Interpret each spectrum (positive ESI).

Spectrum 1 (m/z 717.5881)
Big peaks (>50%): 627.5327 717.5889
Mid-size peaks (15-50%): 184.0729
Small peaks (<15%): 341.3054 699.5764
Ion formula C40H82N2O6P+; adduct and structure open. RT = 5.9 min

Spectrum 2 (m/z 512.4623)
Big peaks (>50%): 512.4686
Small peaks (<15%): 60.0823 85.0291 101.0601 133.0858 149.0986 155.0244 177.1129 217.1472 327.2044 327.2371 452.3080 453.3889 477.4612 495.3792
Mass differences fit C3H9N to 453.3889. Small ions: 85.0291 C4H5O2+. No formula scored well. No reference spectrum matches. RT = 5.3 min

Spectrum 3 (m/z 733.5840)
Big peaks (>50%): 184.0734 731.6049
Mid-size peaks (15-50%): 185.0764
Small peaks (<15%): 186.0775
A weak lead: SM 35:1;O3, C40H81N2O7P, [M+H]+. (p = 0.66). RT = 6.5 min.
Peaks:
- 184.0734: C5H15NO4P+

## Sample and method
Sample origin: Mus musculus
Study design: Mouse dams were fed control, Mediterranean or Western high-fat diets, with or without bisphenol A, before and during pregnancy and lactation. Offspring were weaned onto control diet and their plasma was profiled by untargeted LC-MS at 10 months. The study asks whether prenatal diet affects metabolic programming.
Sample metadata: treatment: maternal control diet plus BPA; material: plasma; time: 10 months
Data set: Metabolomics Workbench ST000670 - GNPS - Exposure to high fat diets and bisphenol
Accession: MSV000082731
